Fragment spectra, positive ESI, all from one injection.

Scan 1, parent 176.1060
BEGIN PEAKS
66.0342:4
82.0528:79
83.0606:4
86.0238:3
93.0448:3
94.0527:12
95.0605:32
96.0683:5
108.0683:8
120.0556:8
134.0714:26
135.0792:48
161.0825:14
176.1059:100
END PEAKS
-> Small ions: 161.0825 C8H9N4+, 134.0714 C7H8N3+, 120.0556 C6H6N3+, 66.0342 C4H4N+. Formula: undetermined. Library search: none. RT 124 s.

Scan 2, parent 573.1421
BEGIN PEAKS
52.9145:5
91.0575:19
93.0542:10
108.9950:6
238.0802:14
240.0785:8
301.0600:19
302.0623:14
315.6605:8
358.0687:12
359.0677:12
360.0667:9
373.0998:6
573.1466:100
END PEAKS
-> Small ions: 93.0542 C3H9O3+. Tentative formulas, best first: C27H26N4NaO7S+, score 0.09. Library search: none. RT 128 s.

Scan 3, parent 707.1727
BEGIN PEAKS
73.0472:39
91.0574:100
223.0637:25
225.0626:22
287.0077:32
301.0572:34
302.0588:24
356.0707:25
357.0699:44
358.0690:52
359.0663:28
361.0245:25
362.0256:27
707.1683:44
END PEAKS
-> Formula: undetermined. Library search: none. RT 135 s.

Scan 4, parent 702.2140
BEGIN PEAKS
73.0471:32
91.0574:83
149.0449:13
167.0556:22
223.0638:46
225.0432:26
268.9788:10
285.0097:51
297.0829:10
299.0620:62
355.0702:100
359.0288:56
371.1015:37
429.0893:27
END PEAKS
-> Reads as siloxane background ion. Estimated probability 0.95. RT 137 s.

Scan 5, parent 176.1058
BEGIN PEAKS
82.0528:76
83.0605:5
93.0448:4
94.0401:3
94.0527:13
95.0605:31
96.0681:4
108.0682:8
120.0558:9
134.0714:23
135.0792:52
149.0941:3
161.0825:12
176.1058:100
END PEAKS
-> Small ions: 161.0825 C8H9N4+, 134.0714 C7H8N3+, 120.0558 C6H6N3+. Formula: undetermined. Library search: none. RT 145 s.

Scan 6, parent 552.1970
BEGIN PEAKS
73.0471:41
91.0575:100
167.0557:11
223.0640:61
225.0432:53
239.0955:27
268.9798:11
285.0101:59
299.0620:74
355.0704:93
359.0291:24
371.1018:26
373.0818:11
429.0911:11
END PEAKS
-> Reads as siloxane background ion. Estimated probability 0.95. RT 148 s.

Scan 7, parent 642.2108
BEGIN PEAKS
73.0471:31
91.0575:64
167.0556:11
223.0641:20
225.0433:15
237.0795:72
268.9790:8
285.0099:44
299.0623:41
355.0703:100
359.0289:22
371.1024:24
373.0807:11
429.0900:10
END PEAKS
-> Reads as siloxane background ion. Estimated probability 0.95. RT 154 s.

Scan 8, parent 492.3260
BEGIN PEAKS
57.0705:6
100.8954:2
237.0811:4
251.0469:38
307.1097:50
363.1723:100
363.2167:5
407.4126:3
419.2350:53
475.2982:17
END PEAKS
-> Tentatively bis(2,4-ditert-butylphenyl) hydrogen phosphate, CC(C)(C)c1ccc(OP(=O)(O)Oc2ccc(C(C)(C)C)cc2C(C)(C)C)c(C(C)(C)C)c1 (C28H43O4P, [M+NH4]+). Estimated probability 0.64. RT 173 s.
Ranked candidates for C28H43O4P [M+NH4]+: 0.64 bis(2,4-ditert-butylphenyl) hydrogen phosphate, CC(C)(C)c1ccc(OP(=O)(O)Oc2ccc(C(C)(C)C)cc2C(C)(C)C)c(C(C)(C)C)c1; 0.04 bis(2,6-ditert-butylphenyl) hydrogen phosphate, CC(C)(C)c1cccc(C(C)(C)C)c1OP(=O)(O)Oc1c(C(C)(C)C)cccc1C(C)(C)C; 0.03 bis(3,5-ditert-butylphenyl) hydrogen phosphate, CC(C)(C)c1cc(OP(=O)(O)Oc2cc(C(C)(C)C)cc(C(C)(C)C)c2)cc(C(C)(C)C)c1; 0.29 not listed
Peak assignments: 475.2982: C28H44O4P+ (loss of NH3); 419.2350: C24H36O4P+ (loss of C4H11N); 363.1723: C20H28O4P+; 307.1097: C16H20O4P+; 251.0469: C12H12O4P+; 57.0705: C4H9+

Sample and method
Acquired on: Q Exactive
Run type: blank
Method: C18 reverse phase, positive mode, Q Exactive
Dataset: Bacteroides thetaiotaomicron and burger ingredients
